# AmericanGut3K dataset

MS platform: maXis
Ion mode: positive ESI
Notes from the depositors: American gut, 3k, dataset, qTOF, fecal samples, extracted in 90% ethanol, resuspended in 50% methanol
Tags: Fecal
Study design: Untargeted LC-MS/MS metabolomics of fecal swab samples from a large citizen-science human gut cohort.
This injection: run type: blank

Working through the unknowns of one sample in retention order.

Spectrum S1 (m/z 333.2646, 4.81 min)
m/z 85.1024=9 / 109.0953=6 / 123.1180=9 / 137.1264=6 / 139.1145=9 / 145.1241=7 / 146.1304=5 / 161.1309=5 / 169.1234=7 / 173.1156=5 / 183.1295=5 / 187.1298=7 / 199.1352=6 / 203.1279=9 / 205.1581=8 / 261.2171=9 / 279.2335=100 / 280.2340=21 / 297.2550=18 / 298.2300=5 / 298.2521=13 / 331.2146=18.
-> Tentative composition C18H37O5+. A better scan would help confirm this.

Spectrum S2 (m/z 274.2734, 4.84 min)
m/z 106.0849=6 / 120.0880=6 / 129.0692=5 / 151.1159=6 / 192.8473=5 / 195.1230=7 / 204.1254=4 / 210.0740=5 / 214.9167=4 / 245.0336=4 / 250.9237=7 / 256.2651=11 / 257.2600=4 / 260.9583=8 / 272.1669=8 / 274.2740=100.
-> Composition C16H36NO2+; not identified further.

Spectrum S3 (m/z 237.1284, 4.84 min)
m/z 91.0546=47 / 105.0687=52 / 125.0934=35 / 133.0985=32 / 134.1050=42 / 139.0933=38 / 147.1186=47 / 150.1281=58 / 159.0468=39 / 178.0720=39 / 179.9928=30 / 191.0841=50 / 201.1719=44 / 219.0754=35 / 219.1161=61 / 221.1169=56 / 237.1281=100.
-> Tentative composition C17H17O+. A better scan would help confirm this.

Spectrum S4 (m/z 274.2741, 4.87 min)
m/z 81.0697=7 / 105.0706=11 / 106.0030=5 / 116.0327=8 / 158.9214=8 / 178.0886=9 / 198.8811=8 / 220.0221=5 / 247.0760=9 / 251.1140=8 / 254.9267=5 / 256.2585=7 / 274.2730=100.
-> Tentative composition C16H36NO2+.

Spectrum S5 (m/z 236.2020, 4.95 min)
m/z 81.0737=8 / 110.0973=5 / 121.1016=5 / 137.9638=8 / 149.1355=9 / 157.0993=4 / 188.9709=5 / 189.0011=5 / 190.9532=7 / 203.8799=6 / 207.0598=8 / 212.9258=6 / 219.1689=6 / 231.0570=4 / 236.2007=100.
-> Tentative composition C15H26NO+. A better scan would help confirm this.

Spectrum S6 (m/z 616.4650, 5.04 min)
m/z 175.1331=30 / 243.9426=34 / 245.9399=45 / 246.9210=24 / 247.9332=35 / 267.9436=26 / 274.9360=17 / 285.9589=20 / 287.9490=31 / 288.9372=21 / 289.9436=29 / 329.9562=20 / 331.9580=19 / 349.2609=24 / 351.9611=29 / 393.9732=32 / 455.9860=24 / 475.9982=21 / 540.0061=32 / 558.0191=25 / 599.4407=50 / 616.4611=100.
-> Tentative composition C30H66NO11+. A better scan would help confirm this. Some main peaks are unassigned, so the spectrum may be mixed.

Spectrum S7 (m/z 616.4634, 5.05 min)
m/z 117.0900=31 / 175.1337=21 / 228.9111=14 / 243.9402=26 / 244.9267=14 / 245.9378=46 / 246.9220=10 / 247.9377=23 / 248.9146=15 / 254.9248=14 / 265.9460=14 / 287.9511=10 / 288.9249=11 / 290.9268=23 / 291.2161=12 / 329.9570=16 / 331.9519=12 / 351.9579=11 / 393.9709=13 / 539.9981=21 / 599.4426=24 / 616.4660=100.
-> Tentative composition C30H66NO11+. Some main peaks are unassigned, so the spectrum may be mixed.

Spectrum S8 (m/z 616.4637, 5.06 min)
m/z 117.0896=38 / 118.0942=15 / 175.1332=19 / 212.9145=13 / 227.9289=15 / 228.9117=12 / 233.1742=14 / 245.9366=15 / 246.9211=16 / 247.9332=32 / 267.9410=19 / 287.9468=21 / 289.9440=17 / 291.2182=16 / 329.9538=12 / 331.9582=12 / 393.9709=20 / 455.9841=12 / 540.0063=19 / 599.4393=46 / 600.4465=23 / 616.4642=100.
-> Tentative composition C30H66NO11+. A better scan would help confirm this. Some main peaks are unassigned, so the spectrum may be mixed.

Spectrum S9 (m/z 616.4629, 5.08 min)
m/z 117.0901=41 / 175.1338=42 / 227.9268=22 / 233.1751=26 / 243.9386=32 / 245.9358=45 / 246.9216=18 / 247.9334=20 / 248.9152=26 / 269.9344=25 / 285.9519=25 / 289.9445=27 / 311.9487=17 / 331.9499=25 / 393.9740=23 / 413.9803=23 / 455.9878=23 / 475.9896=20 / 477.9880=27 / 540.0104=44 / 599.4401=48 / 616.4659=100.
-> Tentative composition C30H66NO11+. A better scan would help confirm this. Some main peaks are unassigned, so the spectrum may be mixed.

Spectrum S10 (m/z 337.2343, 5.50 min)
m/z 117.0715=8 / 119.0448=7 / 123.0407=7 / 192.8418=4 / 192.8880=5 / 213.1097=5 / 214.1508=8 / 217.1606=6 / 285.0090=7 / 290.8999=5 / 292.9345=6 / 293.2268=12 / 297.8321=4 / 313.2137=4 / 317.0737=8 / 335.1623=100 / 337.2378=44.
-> Composition C18H34NaO4+; not identified further. Another ion of the same compound would help confirm this. Some main peaks are unassigned, so the spectrum may be mixed.

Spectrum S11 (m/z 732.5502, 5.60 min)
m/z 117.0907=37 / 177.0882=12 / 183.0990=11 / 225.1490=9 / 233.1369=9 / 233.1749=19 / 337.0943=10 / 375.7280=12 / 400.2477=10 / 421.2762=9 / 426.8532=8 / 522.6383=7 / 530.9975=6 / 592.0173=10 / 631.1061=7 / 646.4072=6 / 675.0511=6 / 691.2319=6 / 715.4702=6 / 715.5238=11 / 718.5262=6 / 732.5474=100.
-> Tentative composition C36H78NO13+. A better scan would help confirm this.

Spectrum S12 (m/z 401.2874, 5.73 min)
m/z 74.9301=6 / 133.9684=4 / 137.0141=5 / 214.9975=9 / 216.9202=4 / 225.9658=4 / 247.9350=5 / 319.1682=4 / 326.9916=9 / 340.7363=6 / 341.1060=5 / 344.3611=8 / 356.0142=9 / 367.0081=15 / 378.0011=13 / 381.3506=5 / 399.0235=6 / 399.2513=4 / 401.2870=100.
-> Tentative composition C20H42NaO6+. Another ion of the same compound would help confirm this.

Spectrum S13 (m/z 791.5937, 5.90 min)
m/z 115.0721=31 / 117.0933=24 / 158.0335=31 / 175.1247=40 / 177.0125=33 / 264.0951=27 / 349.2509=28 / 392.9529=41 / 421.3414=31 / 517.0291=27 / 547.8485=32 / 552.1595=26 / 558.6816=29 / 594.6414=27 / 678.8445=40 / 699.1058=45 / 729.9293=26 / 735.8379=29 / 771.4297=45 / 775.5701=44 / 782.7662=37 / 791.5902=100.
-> Tentative composition C42H84N2O9P+. A better scan would help confirm this.

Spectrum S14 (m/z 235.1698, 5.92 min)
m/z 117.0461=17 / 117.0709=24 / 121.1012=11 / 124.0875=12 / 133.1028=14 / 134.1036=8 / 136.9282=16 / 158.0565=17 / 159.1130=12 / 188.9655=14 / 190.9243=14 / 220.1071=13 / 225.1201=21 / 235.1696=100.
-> Tentative composition C15H23O2+.

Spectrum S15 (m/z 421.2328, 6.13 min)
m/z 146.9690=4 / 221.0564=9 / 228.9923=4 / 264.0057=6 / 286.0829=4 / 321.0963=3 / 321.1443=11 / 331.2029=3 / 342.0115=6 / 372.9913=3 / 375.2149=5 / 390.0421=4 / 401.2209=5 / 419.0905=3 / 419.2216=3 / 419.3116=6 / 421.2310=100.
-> Likely Tri(butoxyethyl)phosphate, CCCCOCCOP(=O)(OCCOCCCC)OCCOCCCC or a close isomer (C18H39O7P, [M+Na]+).
